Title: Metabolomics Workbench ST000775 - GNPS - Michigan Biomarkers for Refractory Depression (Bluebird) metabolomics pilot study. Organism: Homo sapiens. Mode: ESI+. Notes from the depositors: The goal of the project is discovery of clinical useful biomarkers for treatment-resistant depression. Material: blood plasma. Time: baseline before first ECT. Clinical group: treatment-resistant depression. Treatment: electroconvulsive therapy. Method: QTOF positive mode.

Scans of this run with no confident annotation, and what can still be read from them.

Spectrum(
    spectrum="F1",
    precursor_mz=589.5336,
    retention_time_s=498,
    peaks=[(59.0623, 248), (201.0475, 25), (369.3616, 200), (370.3476, 97, "C26H44N+"), (370.3711, 201, "C23H48NO2+"), (395.0765, 24), (469.0626, 116), (589.5288, 999, "C37H69N2O3+ precursor")]
)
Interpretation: Best ion formula, uncertain: C37H69N2O3+. Another ion of the same compound would help confirm this. Estimated probability 0.82.

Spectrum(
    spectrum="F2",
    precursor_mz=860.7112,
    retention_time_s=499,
    peaks=[(184.0733, 128, "C5H15NO4P+"), (719.6332, 171, "C42H88O6P+"), (802.6716, 999, "C46H93NO7P+ (loss of C3H6O)")]
)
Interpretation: Best ion formula, uncertain: C49H99NO8P+. Estimated probability 0.74.

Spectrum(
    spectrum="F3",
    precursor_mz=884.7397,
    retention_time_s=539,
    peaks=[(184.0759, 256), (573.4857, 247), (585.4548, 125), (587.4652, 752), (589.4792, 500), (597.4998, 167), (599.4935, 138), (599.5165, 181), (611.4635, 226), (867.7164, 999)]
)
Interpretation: Composition C55H98NO7+; not identified further.

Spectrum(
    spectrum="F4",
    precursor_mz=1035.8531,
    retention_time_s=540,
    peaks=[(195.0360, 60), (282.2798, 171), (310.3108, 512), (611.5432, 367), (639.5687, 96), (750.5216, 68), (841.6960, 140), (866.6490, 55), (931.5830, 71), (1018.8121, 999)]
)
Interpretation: Best ion formula, uncertain: C61H116N2O8P+.

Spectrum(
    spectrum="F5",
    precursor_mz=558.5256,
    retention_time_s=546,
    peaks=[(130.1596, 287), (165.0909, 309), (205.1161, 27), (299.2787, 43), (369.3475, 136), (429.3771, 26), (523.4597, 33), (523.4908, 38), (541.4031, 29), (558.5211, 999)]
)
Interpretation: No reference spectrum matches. Formula: undetermined. Mass differences fit H2O + NH3 to 523.4908. By mass alone: 130.1596 C8H20N+.

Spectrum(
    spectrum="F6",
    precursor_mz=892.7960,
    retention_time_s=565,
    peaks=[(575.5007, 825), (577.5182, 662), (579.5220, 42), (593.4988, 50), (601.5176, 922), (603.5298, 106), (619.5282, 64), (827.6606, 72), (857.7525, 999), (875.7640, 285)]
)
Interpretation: Best ion formula, uncertain: C55H106NO7+. The call may need more than this one scan.

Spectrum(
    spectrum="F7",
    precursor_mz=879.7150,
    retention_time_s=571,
    peaks=[(317.2124, 34, "C20H29O3+"), (685.5512, 851, "C42H73N2O5+"), (879.7203, 999, "C55H95N2O6+ precursor")]
)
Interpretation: Best ion formula, uncertain: C55H95N2O6+. Another ion of the same compound would help confirm this. Estimated probability 0.66.

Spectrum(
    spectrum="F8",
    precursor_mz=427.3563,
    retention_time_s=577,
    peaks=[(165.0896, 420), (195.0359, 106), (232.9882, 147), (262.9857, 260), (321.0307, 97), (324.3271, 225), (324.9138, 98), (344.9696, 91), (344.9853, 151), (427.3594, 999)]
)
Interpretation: Best ion formula, uncertain: C29H47O2+.

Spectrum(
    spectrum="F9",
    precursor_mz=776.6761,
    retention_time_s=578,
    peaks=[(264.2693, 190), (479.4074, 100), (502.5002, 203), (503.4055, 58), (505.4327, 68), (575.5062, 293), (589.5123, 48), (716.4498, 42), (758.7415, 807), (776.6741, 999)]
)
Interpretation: Composition C48H90NO6+; not identified further.

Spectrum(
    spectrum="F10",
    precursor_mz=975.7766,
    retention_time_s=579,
    peaks=[(59.0610, 27, "C2H7N2+"), (781.5310, 29), (781.5843, 137, "C48H79NO7+•"), (781.6395, 49, "C50H85O6+"), (795.6301, 20, "C49H83N2O6+"), (893.7065, 21), (915.6013, 21), (915.6867, 95), (917.7592, 42, "C60H101O6+ (loss of CH2N2O)"), (975.7883, 999, "C61H103N2O7+ precursor")]
)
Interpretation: Best ion formula, uncertain: C61H103N2O7+. Another ion of the same compound would help confirm this. Estimated probability 0.59.

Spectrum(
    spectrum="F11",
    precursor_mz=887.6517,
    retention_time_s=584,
    peaks=[(88.0772, 187), (575.5002, 271, "C39H68K+"), (576.5031, 453, "C39H69K+•"), (599.4971, 255, "C41H68K+"), (600.5048, 586, "C41H69K+•"), (601.5219, 148, "C39H69O4+"), (602.5089, 110), (602.5361, 79), (870.7213, 175), (887.6454, 999, "C55H92KO6+ precursor")]
)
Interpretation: Best ion formula, uncertain: C55H92KO6+.

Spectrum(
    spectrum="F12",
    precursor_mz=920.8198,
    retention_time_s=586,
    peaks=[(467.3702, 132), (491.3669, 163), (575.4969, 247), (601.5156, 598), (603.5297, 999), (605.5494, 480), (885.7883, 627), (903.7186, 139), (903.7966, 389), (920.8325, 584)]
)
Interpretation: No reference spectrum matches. Formula: undetermined. Mass differences fit NH3 to 903.7966, H2O + NH3 to 885.7883.

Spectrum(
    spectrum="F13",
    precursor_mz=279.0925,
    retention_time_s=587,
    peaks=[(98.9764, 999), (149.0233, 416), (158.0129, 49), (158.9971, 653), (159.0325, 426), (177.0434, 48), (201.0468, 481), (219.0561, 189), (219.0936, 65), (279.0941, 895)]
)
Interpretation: Composition C18H16OP+; not identified further. Some main peaks are unassigned, so the spectrum may be mixed.

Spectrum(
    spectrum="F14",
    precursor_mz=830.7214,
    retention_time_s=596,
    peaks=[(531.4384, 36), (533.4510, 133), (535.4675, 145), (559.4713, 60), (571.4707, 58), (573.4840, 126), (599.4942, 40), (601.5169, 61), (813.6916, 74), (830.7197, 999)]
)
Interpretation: Composition C52H96NO6+; not identified further.

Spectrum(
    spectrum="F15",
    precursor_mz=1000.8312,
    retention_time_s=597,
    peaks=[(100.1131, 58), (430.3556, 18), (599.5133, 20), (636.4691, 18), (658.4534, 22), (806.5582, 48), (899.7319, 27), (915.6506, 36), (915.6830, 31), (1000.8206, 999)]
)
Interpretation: Best ion formula, uncertain: C65H110NO6+.
